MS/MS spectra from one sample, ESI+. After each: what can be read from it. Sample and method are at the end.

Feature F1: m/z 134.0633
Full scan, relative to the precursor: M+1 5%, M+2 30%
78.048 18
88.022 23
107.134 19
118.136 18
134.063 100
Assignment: Best ion formula, uncertain: C5H12NOS+. RT 22.0 min. Energy setting: 53.

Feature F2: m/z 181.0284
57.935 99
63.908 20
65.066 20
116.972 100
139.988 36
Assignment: Reads as inorganic or metal-containing ion. Estimated probability 0.80. The spectrum may be mixed. RT 22.0 min. Energy setting: 53.

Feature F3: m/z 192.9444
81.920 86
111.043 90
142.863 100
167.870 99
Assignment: Reads as inorganic or metal-containing ion. Estimated probability 0.65. RT 22.2 min. Energy setting: 53.

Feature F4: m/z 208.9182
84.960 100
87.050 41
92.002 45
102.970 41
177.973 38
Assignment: Reads as inorganic or metal-containing ion. Estimated probability 0.65. RT 22.5 min. Energy setting: 53.

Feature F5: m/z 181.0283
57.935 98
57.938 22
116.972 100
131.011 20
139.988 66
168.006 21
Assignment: Reads as inorganic or metal-containing ion. Estimated probability 0.80. RT 22.5 min. Energy setting: 53.

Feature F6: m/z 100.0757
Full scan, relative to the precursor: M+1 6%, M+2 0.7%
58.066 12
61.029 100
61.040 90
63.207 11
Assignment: Best ion formula, uncertain: C5H10NO+. A better scan would help confirm this. Much of the strong signal is not assigned to this ion. RT 22.6 min. Energy setting: 53.

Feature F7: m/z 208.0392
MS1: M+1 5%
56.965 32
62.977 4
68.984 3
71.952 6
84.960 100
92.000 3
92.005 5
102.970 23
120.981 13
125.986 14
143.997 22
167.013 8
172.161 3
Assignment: Reads as inorganic or metal-containing ion. Estimated probability 0.80. RT 22.6 min. Energy setting: 53.

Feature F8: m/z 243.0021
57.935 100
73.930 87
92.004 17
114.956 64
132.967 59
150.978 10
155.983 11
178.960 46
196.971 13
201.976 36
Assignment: Reads as inorganic or metal-containing ion. Estimated probability 0.80. RT 23.5 min. Energy setting: 53.

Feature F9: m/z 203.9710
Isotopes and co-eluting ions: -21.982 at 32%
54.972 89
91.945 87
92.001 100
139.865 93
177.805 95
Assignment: Reads as inorganic or metal-containing ion. Estimated probability 0.65. RT 23.6 min. Energy setting: 53.

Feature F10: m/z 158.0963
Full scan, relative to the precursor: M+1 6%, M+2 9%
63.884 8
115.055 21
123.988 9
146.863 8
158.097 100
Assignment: Ion formula C11H12N+; adduct and structure open. A better scan would help confirm this. RT 23.6 min. Energy setting: 53.

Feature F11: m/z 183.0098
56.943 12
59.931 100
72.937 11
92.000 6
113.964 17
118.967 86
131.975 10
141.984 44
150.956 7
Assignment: Reads as inorganic or metal-containing ion. Estimated probability 0.80. The spectrum may be mixed. RT 23.7 min. Energy setting: 53.

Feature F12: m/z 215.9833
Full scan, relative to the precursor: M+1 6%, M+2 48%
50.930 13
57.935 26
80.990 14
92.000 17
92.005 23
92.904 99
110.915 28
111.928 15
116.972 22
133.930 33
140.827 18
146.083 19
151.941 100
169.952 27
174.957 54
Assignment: Reads as inorganic or metal-containing ion. Estimated probability 0.80. RT 23.7 min. Energy setting: 53.

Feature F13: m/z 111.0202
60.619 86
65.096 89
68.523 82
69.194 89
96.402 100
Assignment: Best ion formula, uncertain: C4H8KO+. Another ion of the same compound would help confirm this. RT 23.7 min. Energy setting: 53.

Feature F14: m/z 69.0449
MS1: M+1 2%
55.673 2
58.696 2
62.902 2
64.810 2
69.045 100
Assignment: Ion formula C3H5N2+; adduct and structure open. May be an in-source fragment. RT 24.2 min. Energy setting: 53.

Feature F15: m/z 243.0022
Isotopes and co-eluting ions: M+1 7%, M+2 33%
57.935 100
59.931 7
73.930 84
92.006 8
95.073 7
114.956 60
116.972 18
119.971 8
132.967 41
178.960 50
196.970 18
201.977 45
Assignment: Reads as inorganic or metal-containing ion. Estimated probability 0.80. RT 24.3 min. Energy setting: 53.

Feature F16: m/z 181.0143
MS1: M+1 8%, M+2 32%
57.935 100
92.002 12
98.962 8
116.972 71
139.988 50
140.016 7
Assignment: Reads as inorganic or metal-containing ion. Estimated probability 0.80. RT 25.0 min. Energy setting: 53.

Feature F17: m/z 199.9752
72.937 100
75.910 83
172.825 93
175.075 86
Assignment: Reads as inorganic or metal-containing ion. Estimated probability 0.65. RT 25.3 min. Energy setting: 53.

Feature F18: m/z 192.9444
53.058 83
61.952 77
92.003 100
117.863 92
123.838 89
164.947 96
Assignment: Reads as inorganic or metal-containing ion. Estimated probability 0.65. RT 26.5 min. Energy setting: 53.

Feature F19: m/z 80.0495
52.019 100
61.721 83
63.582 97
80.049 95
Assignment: Ion formula C5H6N+; adduct and structure open. May be an in-source fragment. The spectrum may be mixed. RT 26.8 min. Energy setting: 53.

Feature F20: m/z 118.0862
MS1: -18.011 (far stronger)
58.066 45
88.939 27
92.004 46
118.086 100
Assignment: Best ion formula, uncertain: C5H12NO2+. RT 26.8 min. Energy setting: 53.

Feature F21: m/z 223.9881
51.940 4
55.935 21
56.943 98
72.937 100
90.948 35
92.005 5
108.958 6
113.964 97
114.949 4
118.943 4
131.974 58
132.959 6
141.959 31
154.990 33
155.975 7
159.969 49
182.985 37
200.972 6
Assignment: Reads as inorganic or metal-containing ion. Estimated probability 0.80. The spectrum may be mixed. RT 26.8 min. Energy setting: 53.

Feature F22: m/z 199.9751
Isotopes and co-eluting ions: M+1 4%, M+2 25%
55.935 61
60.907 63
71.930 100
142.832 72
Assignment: Reads as inorganic or metal-containing ion. Estimated probability 0.65. RT 27.1 min. Energy setting: 53.

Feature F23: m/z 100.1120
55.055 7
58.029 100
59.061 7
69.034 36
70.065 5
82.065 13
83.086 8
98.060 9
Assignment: Ion formula C6H14N+; adduct and structure open. The spectrum may be mixed. RT 27.5 min. Energy setting: 53.

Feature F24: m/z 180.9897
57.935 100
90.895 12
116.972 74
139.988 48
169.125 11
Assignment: Reads as inorganic or metal-containing ion. Estimated probability 0.80. RT 27.6 min. Energy setting: 53.

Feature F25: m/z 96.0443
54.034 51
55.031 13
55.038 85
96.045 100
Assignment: Ion formula C5H6NO+; adduct and structure open. The spectrum may be mixed. RT 27.6 min. Energy setting: 53.

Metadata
Instrument: Thermo Q Exactive Orbitrap
Run type: blank
Dataset: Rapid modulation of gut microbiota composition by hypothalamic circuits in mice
